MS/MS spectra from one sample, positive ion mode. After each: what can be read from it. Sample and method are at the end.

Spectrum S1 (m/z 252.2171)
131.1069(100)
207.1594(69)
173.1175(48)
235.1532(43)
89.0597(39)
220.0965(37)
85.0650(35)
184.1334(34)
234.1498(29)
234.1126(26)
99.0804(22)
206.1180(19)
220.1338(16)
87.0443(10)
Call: Best ion formula, uncertain: C12H30NO4+. It comes off at 4.7 min.
Peak assignments: m/z 85.0650 C5H9O+ (loss of C7H21NO3) | m/z 87.0443 C4H7O2+ (loss of C8H23NO2) | m/z 89.0597 C4H9O2+ (loss of C8H21NO2) | m/z 99.0804 C6H11O+ (loss of C6H19NO3) | m/z 131.1069 C7H15O2+ (loss of C5H15NO2) | m/z 207.1594 C10H23O4+ (loss of C2H7N)

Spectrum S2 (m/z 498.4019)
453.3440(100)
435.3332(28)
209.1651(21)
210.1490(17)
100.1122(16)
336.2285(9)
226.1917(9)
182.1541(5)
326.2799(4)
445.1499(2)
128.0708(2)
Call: Mass differences fit C2H7N to 453.3440. Small ions: 100.1122 C6H14N+. Formula: undetermined. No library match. It comes off at 4.8 min.

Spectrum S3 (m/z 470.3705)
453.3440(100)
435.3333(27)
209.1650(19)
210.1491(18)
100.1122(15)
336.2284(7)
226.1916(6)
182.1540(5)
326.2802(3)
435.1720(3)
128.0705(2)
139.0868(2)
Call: [M+NH4]+ of C24H44N4O4; best candidate, uncertain: O=C1CCCCC(=O)NCCCCCCNC(=O)CCCCC(=O)NCCCCCCN1. It comes off at 4.8 min.
Candidates for C24H44N4O4 [M+NH4]+, with the chance of each: O=C1CCCCC(=O)NCCCCCCNC(=O)CCCCC(=O)NCCCCCCN1 (68%) | other (32%)
Peak assignments: m/z 100.1122 C6H14N+ | m/z 182.1540 C11H20NO+ | m/z 209.1650 C12H21N2O+ | m/z 210.1491 C12H20NO2+ | m/z 226.1916 C12H24N3O+ | m/z 435.3333 C24H43N4O3+ (loss of H2O + NH3) | m/z 453.3440 C24H45N4O4+ (loss of NH3)

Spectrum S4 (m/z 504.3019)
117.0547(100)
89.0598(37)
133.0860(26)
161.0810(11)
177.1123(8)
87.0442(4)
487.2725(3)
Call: Likely COC(=O)COCCOCCOCCOCCOCCOCCOCCOCCOCCO (C21H42O12, [M+NH4]+). It comes off at 4.8 min.
Candidates for C21H42O12 [M+NH4]+, with the chance of each: COC(=O)COCCOCCOCCOCCOCCOCCOCCOCCOCCO (79%) | other (21%)
Peak assignments: m/z 87.0442 C4H7O2+ | m/z 89.0598 C4H9O2+ (*CCOCCO) | m/z 117.0547 C5H9O3+ | m/z 133.0860 C6H13O3+ (*CCOCCOCCO) | m/z 161.0810 C7H13O4+ | m/z 177.1123 C8H17O4+ (*CCOCCOCCOCCO)

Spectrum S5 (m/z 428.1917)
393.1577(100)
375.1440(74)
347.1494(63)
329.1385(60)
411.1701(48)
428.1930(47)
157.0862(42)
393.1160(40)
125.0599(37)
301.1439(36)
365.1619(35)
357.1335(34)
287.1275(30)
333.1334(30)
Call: Likely formula C20H26O9 ([M+NH4]+, ion C20H30NO9+). It comes off at 4.8 min.
Peak assignments: m/z 125.0599 C7H9O2+ | m/z 157.0862 C8H13O3+ | m/z 287.1275 C17H19O4+ (loss of C3H11NO5) | m/z 301.1439 C18H21O4+ (loss of C2H9NO5) | m/z 329.1385 C19H21O5+ (loss of CH9NO4) | m/z 333.1334 C18H21O6+ (loss of C2H9NO3) | m/z 347.1494 C19H23O6+ (loss of CH7NO3) | m/z 357.1335 C20H21O6+ (loss of H9NO3) | m/z 375.1440 C20H23O7+ (loss of 2 H2O + NH3) | m/z 428.1930 precursor

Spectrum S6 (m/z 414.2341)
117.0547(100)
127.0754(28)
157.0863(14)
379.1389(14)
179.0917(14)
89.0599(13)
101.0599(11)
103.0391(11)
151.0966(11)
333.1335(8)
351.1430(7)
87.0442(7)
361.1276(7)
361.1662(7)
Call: Best ion formula, uncertain: C17H36NO10+. It comes off at 5.1 min.
Peak assignments: m/z 87.0442 C4H7O2+ | m/z 89.0599 C4H9O2+ | m/z 101.0599 C5H9O2+ | m/z 103.0391 C4H7O3+ | m/z 117.0547 C5H9O3+ | m/z 127.0754 C7H11O2+ | m/z 151.0966 C6H15O4+ | m/z 157.0863 C8H13O3+ | m/z 179.0917 C7H15O5+

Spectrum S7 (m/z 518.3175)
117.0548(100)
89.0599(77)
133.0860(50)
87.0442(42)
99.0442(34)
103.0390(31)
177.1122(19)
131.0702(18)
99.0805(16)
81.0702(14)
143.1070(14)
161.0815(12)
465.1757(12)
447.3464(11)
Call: Likely formula C22H44O12 ([M+NH4]+, ion C22H48NO12+). It comes off at 5.1 min.
Peak assignments: m/z 81.0702 C6H9+ | m/z 87.0442 C4H7O2+ | m/z 89.0599 C4H9O2+ | m/z 99.0442 C5H7O2+ | m/z 99.0805 C6H11O+ | m/z 103.0390 C4H7O3+ | m/z 117.0548 C5H9O3+ | m/z 131.0702 C6H11O3+ | m/z 133.0860 C6H13O3+ | m/z 143.1070 C8H15O2+ | m/z 161.0815 C7H13O4+ | m/z 177.1122 C8H17O4+

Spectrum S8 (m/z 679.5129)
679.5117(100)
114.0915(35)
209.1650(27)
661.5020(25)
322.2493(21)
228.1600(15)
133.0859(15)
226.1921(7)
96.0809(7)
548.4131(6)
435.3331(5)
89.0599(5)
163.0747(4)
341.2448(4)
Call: Best ion formula, uncertain: C36H67N6O6+. It comes off at 5.2 min.
Peak assignments: m/z 96.0809 C6H10N+ | m/z 114.0915 C6H12NO+ | m/z 163.0747 C10H11O2+ | m/z 209.1650 C12H21N2O+ | m/z 226.1921 C12H24N3O+ | m/z 228.1600 C12H22NO3+ | m/z 322.2493 C18H32N3O2+ | m/z 435.3331 C24H43N4O3+ | m/z 661.5020 C36H65N6O5+ (loss of H2O) | m/z 679.5117 precursor

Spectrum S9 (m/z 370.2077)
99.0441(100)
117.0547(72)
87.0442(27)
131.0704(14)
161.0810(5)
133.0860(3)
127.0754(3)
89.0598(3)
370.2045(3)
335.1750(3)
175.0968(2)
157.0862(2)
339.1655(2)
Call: [M+NH4]+ of C15H28O9; a weak lead is COC(=O)CCOCCOCCOCCOCCOCCC(=O)O or something close to it. Class: Carboxylic acids and derivatives. It comes off at 5.2 min.
Candidates for C15H28O9 [M+NH4]+, with the chance of each: COC(=O)CCOCCOCCOCCOCCOCCC(=O)O (36%) | COC(=O)CCOCCOCCOCCOCCOCC(=O)OC (16%) | other (48%)
Peak assignments: m/z 87.0442 C4H7O2+ | m/z 99.0441 C5H7O2+ | m/z 117.0547 C5H9O3+ | m/z 131.0704 C6H11O3+ | m/z 161.0810 C7H13O4+ | m/z 370.2045 precursor

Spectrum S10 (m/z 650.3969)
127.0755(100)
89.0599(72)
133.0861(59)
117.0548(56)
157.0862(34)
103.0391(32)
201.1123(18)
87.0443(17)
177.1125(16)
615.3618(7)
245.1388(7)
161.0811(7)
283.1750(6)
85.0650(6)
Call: Likely formula C28H56O15 ([M+NH4]+, ion C28H60NO15+). It comes off at 5.3 min.
Peak assignments: m/z 85.0650 C5H9O+ | m/z 87.0443 C4H7O2+ | m/z 89.0599 C4H9O2+ | m/z 103.0391 C4H7O3+ | m/z 117.0548 C5H9O3+ | m/z 127.0755 C7H11O2+ | m/z 133.0861 C6H13O3+ | m/z 157.0862 C8H13O3+ | m/z 161.0811 C7H13O4+ | m/z 177.1125 C8H17O4+ | m/z 201.1123 C10H17O4+ | m/z 245.1388 C12H21O5+ | m/z 283.1750 C12H27O7+

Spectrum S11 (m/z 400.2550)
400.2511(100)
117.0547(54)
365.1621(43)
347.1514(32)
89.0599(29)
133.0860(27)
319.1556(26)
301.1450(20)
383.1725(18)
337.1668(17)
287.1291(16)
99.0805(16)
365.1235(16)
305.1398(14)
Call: Small ions: 133.0860 C6H13O3+, 117.0547 C5H9O3+, 99.0805 C6H11O+, 89.0599 C4H9O2+. Possible markers: 133.0860 (polyethylene glycol unit), 89.0599 (polyethylene glycol unit). Formula: undetermined. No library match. It comes off at 5.4 min.

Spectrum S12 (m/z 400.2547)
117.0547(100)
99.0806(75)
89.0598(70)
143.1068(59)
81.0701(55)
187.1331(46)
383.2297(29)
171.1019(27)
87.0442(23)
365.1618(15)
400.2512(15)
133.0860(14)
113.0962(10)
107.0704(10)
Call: Likely formula C17H34O9 ([M+NH4]+, ion C17H38NO9+). It comes off at 5.5 min.
Peak assignments: m/z 81.0701 C6H9+ | m/z 87.0442 C4H7O2+ | m/z 89.0598 C4H9O2+ | m/z 99.0806 C6H11O+ | m/z 107.0704 C4H11O3+ | m/z 113.0962 C7H13O+ | m/z 117.0547 C5H9O3+ | m/z 133.0860 C6H13O3+ | m/z 143.1068 C8H15O2+ | m/z 171.1019 C9H15O3+ | m/z 187.1331 C10H19O3+ | m/z 400.2512 precursor

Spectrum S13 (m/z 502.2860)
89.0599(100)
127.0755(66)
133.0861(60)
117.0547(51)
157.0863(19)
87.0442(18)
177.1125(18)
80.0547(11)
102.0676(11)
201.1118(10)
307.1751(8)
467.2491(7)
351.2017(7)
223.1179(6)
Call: Likely formula C21H40O12 ([M+NH4]+, ion C21H44NO12+). A better scan would help confirm this. It comes off at 5.5 min.
Peak assignments: m/z 87.0442 C4H7O2+ | m/z 89.0599 C4H9O2+ | m/z 117.0547 C5H9O3+ | m/z 127.0755 C7H11O2+ | m/z 133.0861 C6H13O3+ | m/z 157.0863 C8H13O3+ | m/z 177.1125 C8H17O4+ | m/z 201.1118 C10H17O4+ | m/z 223.1179 C9H19O6+ | m/z 307.1751 C14H27O7+ (loss of C7H17NO5) | m/z 351.2017 C16H31O8+ (loss of C5H13NO4) | m/z 467.2491 C21H39O11+ (loss of H2O + NH3)

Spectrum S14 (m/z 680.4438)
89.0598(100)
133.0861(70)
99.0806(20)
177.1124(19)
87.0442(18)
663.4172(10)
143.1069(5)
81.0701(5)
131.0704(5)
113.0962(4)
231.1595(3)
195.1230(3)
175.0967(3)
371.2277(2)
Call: [M+NH4]+ of C30H62O15; a weak lead is OCCOCCOCCOCCOCCOCCOCCCCOCCOCCOCCOCCOCCOCCOCCO or something close to it. It comes off at 5.6 min.
Candidates for C30H62O15 [M+NH4]+, with the chance of each: CCOCCOCCOCCOCCOCCOCCOCCOCCOCCOCCOCCOCCOCCOCCO (30%) | OCCOCCOCCOCCOCCOCCOCCCCOCCOCCOCCOCCOCCOCCOCCO (17%) | other (53%)
Peak assignments: m/z 81.0701 C6H9+ | m/z 87.0442 C4H7O2+ | m/z 89.0598 C4H9O2+ | m/z 99.0806 C6H11O+ | m/z 131.0704 C6H11O3+ | m/z 133.0861 C6H13O3+ | m/z 143.1069 C8H15O2+ | m/z 177.1124 C8H17O4+ | m/z 663.4172 C30H63O15+ (loss of NH3)

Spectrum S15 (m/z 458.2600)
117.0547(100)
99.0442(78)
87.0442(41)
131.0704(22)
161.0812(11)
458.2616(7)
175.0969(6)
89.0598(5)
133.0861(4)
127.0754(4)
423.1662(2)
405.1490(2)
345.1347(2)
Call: [M+NH4]+ of C19H36O11; a weak lead is COC(=O)CCOCCOCCOCCOCCOCCOCCOCC(=O)OC or something close to it. It comes off at 5.6 min.
Candidates for C19H36O11 [M+NH4]+, with the chance of each: COC(=O)CCOCCOCCOCCOCCOCCOCCOCCC(=O)O (22%) | COC(=O)CCOCCOCCOCCOCCOCCOCCOCC(=O)OC (14%) | other (64%)
Peak assignments: m/z 87.0442 C4H7O2+ | m/z 89.0598 C4H9O2+ | m/z 99.0442 C5H7O2+ | m/z 117.0547 C5H9O3+ | m/z 131.0704 C6H11O3+ | m/z 133.0861 C6H13O3+ | m/z 161.0812 C7H13O4+ | m/z 175.0969 C8H15O4+ | m/z 458.2616 precursor

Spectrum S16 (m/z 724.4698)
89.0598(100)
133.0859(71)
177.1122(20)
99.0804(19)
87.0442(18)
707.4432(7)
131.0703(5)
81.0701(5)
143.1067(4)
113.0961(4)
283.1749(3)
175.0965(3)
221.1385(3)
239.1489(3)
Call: Best ion formula, uncertain: C32H70NO16+. It comes off at 5.7 min.
Candidates for C32H66O16 [M+NH4]+, with the chance of each: OCCOCCOCCOCCOCCOCCOCCOCCCCOCCOCCOCCOCCOCCOCCOCCO (in silico) (11%) | CCOCCOCCOCCOCCOCCOCCOCCOCCOCCOCCOCCOCCOCCOCCOCCO (4%) | other (85%)
Peak assignments: m/z 81.0701 C6H9+ | m/z 87.0442 C4H7O2+ | m/z 89.0598 C4H9O2+ | m/z 99.0804 C6H11O+ | m/z 131.0703 C6H11O3+ | m/z 133.0859 C6H13O3+ | m/z 143.1067 C8H15O2+ | m/z 177.1122 C8H17O4+ | m/z 707.4432 C32H67O16+ (loss of NH3)

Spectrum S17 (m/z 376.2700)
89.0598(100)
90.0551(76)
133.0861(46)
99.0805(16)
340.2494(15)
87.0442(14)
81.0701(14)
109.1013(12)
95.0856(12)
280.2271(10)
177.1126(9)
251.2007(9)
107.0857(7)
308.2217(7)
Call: Likely formula C19H37NO6 ([M+H]+, ion C19H38NO6+). It comes off at 5.8 min.
Peak assignments: m/z 81.0701 C6H9+ | m/z 87.0442 C4H7O2+ | m/z 89.0598 C4H9O2+ | m/z 90.0551 C3H8NO2+ | m/z 95.0856 C7H11+ | m/z 99.0805 C6H11O+ | m/z 107.0857 C8H11+ | m/z 109.1013 C8H13+ | m/z 133.0861 C6H13O3+ | m/z 177.1126 C8H17O4+ (loss of C11H21NO2) | m/z 251.2007 C16H27O2+ (loss of C3H11NO4) | m/z 280.2271 C17H30NO2+ (loss of C2H8O4) | m/z 308.2217 C18H30NO3+ (loss of CH8O3) | m/z 340.2494 C19H34NO4+ (loss of 2 H2O)

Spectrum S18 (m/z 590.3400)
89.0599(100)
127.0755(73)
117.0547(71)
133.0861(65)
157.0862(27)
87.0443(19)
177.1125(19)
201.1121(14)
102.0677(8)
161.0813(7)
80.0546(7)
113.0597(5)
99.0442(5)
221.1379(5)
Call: Small ions: 161.0813 C7H13O4+, 157.0862 C8H13O3+, 133.0861 C6H13O3+, 127.0755 C7H11O2+, 117.0547 C5H9O3+, 113.0597 C6H9O2+, 99.0442 C5H7O2+, 89.0599 C4H9O2+, 87.0443 C4H7O2+. Possible markers: 133.0861 (polyethylene glycol unit), 89.0599 (polyethylene glycol unit). Formula: undetermined. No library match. It comes off at 5.8 min.

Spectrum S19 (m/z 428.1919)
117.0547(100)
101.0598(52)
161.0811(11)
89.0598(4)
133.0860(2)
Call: Likely formula C20H26O9 ([M+NH4]+, ion C20H30NO9+). A better scan would help confirm this. It comes off at 5.9 min.
Peak assignments: m/z 89.0598 C4H9O2+ | m/z 101.0598 C5H9O2+ | m/z 117.0547 C5H9O3+ | m/z 161.0811 C7H13O4+

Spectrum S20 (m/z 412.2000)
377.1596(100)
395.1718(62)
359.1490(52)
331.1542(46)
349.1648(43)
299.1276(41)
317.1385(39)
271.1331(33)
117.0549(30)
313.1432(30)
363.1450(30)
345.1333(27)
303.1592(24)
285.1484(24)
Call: Small ions: 117.0549 C5H9O3+. Formula: undetermined. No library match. It comes off at 6.0 min.

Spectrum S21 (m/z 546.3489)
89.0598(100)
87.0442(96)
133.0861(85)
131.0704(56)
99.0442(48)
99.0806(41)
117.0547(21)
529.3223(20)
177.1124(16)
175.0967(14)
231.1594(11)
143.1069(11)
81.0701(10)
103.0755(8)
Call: Likely formula C24H48O12 ([M+NH4]+, ion C24H52NO12+). It comes off at 6.2 min.
Candidates, with the chance of each: C=COCCOCCOCCOCCOCCOCCOCCOCCOCCOCCOCCO as [M+NH4]+ (22%) | C1COCCOCCOCCOCCOCCOCCOCCOCCOCCOCCOCCO1 as [M+NH4]+ (7%) | NCCOCCOCCOCCOCCOCCOCCOCCOCCOCCOCCOCCO as [M+H]+ (5%) | C=CCOCC(O)COCCOCCOCCOCCOCCOCCOCCOCCOCCO as [M+NH4]+ (in silico) (3%) | other (63%)
Peak assignments: m/z 81.0701 C6H9+ | m/z 87.0442 C4H7O2+ | m/z 89.0598 C4H9O2+ | m/z 99.0442 C5H7O2+ | m/z 99.0806 C6H11O+ | m/z 103.0755 C5H11O2+ | m/z 117.0547 C5H9O3+ | m/z 131.0704 C6H11O3+ | m/z 133.0861 C6H13O3+ | m/z 143.1069 C8H15O2+ | m/z 175.0967 C8H15O4+ | m/z 177.1124 C8H17O4+ | m/z 231.1594 C12H23O4+ | m/z 529.3223 C24H49O12+ (loss of NH3)

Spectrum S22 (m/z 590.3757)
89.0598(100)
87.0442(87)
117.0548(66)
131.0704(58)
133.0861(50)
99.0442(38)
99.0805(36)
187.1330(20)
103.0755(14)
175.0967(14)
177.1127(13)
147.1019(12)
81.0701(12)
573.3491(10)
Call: Likely formula C26H52O13 ([M+NH4]+, ion C26H56NO13+). A better scan would help confirm this. It comes off at 6.2 min.
Peak assignments: m/z 81.0701 C6H9+ | m/z 87.0442 C4H7O2+ | m/z 89.0598 C4H9O2+ | m/z 99.0442 C5H7O2+ | m/z 99.0805 C6H11O+ | m/z 103.0755 C5H11O2+ | m/z 117.0548 C5H9O3+ | m/z 131.0704 C6H11O3+ | m/z 133.0861 C6H13O3+ | m/z 147.1019 C7H15O3+ | m/z 175.0967 C8H15O4+ | m/z 177.1127 C8H17O4+ | m/z 187.1330 C10H19O3+ | m/z 573.3491 C26H53O13+ (loss of NH3)

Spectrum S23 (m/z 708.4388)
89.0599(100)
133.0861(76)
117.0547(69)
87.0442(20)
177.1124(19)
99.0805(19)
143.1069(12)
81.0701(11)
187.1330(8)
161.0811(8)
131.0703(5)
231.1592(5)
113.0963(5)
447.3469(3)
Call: Best ion formula, uncertain: C31H66NO16+. It comes off at 6.4 min.
Peak assignments: m/z 81.0701 C6H9+ | m/z 87.0442 C4H7O2+ | m/z 89.0599 C4H9O2+ | m/z 99.0805 C6H11O+ | m/z 113.0963 C7H13O+ | m/z 117.0547 C5H9O3+ | m/z 131.0703 C6H11O3+ | m/z 133.0861 C6H13O3+ | m/z 143.1069 C8H15O2+ | m/z 161.0811 C7H13O4+ | m/z 177.1124 C8H17O4+ | m/z 187.1330 C10H19O3+ | m/z 231.1592 C12H23O4+

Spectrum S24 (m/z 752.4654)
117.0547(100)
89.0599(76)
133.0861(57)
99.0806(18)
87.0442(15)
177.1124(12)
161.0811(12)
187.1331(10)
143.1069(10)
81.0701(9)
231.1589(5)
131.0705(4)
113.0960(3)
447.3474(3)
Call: Best ion formula, uncertain: C33H70NO17+. It comes off at 6.4 min.
Peak assignments: m/z 81.0701 C6H9+ | m/z 87.0442 C4H7O2+ | m/z 89.0599 C4H9O2+ | m/z 99.0806 C6H11O+ | m/z 117.0547 C5H9O3+ | m/z 131.0705 C6H11O3+ | m/z 133.0861 C6H13O3+ | m/z 143.1069 C8H15O2+ | m/z 161.0811 C7H13O4+ | m/z 177.1124 C8H17O4+ | m/z 187.1331 C10H19O3+ | m/z 231.1589 C12H23O4+

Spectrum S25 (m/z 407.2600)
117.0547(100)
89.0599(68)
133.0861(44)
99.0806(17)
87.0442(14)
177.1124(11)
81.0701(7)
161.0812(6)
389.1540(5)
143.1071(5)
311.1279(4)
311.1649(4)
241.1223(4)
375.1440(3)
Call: Small ions: 161.0812 C7H13O4+, 133.0861 C6H13O3+, 117.0547 C5H9O3+, 99.0806 C6H11O+, 89.0599 C4H9O2+, 87.0442 C4H7O2+, 81.0701 C6H9+. Possible markers: 133.0861 (polyethylene glycol unit), 89.0599 (polyethylene glycol unit). Formula: undetermined. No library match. It comes off at 6.5 min.

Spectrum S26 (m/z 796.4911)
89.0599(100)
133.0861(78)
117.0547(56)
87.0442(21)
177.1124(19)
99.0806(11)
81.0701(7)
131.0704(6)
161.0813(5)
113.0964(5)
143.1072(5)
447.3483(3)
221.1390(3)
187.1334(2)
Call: Best ion formula, uncertain: C35H74NO18+. It comes off at 6.6 min.
Peak assignments: m/z 81.0701 C6H9+ | m/z 87.0442 C4H7O2+ | m/z 89.0599 C4H9O2+ | m/z 99.0806 C6H11O+ | m/z 113.0964 C7H13O+ | m/z 117.0547 C5H9O3+ | m/z 131.0704 C6H11O3+ | m/z 133.0861 C6H13O3+ | m/z 143.1072 C8H15O2+ | m/z 161.0813 C7H13O4+ | m/z 177.1124 C8H17O4+

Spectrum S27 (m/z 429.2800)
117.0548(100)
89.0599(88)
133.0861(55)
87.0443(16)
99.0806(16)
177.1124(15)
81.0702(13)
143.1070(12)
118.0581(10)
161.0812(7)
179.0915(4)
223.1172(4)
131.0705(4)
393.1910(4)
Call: Small ions: 161.0812 C7H13O4+, 143.1070 C8H15O2+, 133.0861 C6H13O3+, 117.0548 C5H9O3+, 99.0806 C6H11O+, 89.0599 C4H9O2+, 87.0443 C4H7O2+, 81.0702 C6H9+. Possible markers: 133.0861 (polyethylene glycol unit), 89.0599 (polyethylene glycol unit). Formula: undetermined. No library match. It comes off at 6.7 min.

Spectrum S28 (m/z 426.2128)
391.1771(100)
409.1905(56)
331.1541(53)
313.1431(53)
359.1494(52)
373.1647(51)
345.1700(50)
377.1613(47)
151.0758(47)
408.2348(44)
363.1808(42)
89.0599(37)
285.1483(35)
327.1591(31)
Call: Likely formula C21H28O8 ([M+NH4]+, ion C21H32NO8+). It comes off at 6.7 min.
Peak assignments: m/z 89.0599 C4H9O2+ | m/z 151.0758 C9H11O2+ | m/z 285.1483 C18H21O3+ (loss of C3H11NO5) | m/z 313.1431 C19H21O4+ (loss of C2H11NO4) | m/z 327.1591 C20H23O4+ (loss of CH9NO4) | m/z 331.1541 C19H23O5+ (loss of C2H9NO3) | m/z 345.1700 C20H25O5+ (loss of CH7NO3) | m/z 359.1494 C20H23O6+ (loss of CH9NO2) | m/z 363.1808 C20H27O6+ (loss of CH5NO2) | m/z 373.1647 C21H25O6+ (loss of 2 H2O + NH3) | m/z 377.1613 C20H25O7+ (loss of CH7NO)

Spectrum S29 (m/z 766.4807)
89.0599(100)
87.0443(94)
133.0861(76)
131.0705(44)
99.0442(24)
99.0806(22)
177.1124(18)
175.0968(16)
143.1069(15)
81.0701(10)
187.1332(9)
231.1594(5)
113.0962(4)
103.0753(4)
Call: Likely formula C34H68O17 ([M+NH4]+, ion C34H72NO17+). It comes off at 6.7 min.
Peak assignments: m/z 81.0701 C6H9+ | m/z 87.0443 C4H7O2+ | m/z 89.0599 C4H9O2+ | m/z 99.0442 C5H7O2+ | m/z 99.0806 C6H11O+ | m/z 113.0962 C7H13O+ | m/z 131.0705 C6H11O3+ | m/z 133.0861 C6H13O3+ | m/z 143.1069 C8H15O2+ | m/z 175.0968 C8H15O4+ | m/z 177.1124 C8H17O4+ | m/z 187.1332 C10H19O3+ | m/z 231.1594 C12H23O4+

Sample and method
Source given for the study: environmental samples
MS platform: Q Exactive
Run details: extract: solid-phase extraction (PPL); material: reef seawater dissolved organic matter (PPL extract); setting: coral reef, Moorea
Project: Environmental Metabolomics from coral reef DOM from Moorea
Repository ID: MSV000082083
